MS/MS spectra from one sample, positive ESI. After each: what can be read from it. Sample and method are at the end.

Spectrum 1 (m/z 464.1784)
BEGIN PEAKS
m=464.1800 h=100 "C20H26N5O8+ (precursor)"
m=446.1671 h=64 "C20H24N5O7+ (H2O lost)"
m=175.0869 h=45 "C10H11N2O+"
m=157.0800 h=34
m=147.0751 h=25
m=272.1053 h=24
m=262.1053 h=24 "C9H16N3O6+"
m=130.0655 h=23 "C9H8N+"
m=318.1067 h=22
m=300.0985 h=18 "C15H14N3O4+"
END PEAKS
Best ion formula, uncertain: C20H26N5O8+. tR 1.5 min.

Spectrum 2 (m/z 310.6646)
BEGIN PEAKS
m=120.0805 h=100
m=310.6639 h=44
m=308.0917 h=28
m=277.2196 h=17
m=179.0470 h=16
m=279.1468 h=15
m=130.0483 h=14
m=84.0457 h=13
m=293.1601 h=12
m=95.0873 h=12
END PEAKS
No confident formula. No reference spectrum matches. tR 2.9 min.

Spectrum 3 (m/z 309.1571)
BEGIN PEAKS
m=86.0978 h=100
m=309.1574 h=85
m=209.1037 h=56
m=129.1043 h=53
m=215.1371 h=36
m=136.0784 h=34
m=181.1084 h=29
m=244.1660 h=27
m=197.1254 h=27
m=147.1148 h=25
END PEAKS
No confident formula. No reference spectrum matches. tR 1.8 min.

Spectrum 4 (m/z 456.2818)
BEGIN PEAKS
m=173.0927 h=100 "C7H13N2O3+"
m=456.2814 h=46 "C21H38N5O6+ (precursor)"
m=244.1297 h=32 "C10H18N3O4+"
m=229.1542 h=31
m=213.1598 h=23 "C11H21N2O2+"
m=185.1660 h=21 "C10H21N2O+"
m=86.0975 h=21 "C5H12N+"
m=203.1029 h=16 "C8H15N2O4+"
m=454.2477 h=13
m=120.0805 h=10 "C8H10N+"
END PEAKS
Likely formula C21H37N5O6 ([M+H]+, ion C21H38N5O6+). Likely class: Polypeptides. tR 2.2 min.

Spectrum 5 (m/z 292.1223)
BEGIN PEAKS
m=292.1217 h=100 "C12H22NO5S+ (precursor)"
m=122.0269 h=84 "C3H8NO2S+"
m=203.0744 h=39 "C9H15O3S+ (C3H7NO2 lost)"
m=150.0600 h=34
m=171.1044 h=34
m=120.0815 h=23 "C8H10N+"
m=124.0199 h=20
m=204.0788 h=18
m=157.1000 h=17
m=99.0817 h=17 "C6H11O+"
END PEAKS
Best ion formula, uncertain: C12H22NO5S+. Likely class: Carboxylic acids and derivatives. tR 3.0 min.

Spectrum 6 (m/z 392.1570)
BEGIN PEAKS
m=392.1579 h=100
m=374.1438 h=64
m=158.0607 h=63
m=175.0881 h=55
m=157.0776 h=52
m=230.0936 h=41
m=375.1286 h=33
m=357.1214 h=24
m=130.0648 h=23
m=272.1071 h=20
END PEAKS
Precursor loses H2O + NH3 to 357.1214. By mass alone: 130.0648 C9H8N+. Possible markers: 130.0648 (indole methylene). No confident formula. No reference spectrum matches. tR 0.9 min.

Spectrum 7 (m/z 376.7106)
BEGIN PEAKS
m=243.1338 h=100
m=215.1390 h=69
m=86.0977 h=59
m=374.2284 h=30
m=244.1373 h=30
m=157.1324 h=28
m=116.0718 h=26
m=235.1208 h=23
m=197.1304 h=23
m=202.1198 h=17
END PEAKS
By mass alone: 116.0718 C5H10NO2+. No confident formula. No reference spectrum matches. tR 2.8 min.

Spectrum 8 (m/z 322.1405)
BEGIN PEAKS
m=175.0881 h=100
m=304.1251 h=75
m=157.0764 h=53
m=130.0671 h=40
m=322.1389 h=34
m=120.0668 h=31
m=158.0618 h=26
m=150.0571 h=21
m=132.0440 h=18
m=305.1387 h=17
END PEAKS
By mass alone: 157.0764 C10H9N2+. No confident formula. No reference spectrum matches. tR 1.4 min.

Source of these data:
Organism: Mus musculus
MS platform: maXis
Preparation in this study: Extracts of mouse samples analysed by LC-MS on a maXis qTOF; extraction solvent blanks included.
Run details: genotype: wild type; model: MUP-uPA
Project: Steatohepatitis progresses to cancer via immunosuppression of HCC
Tags: HCC, NAFLD, NASH
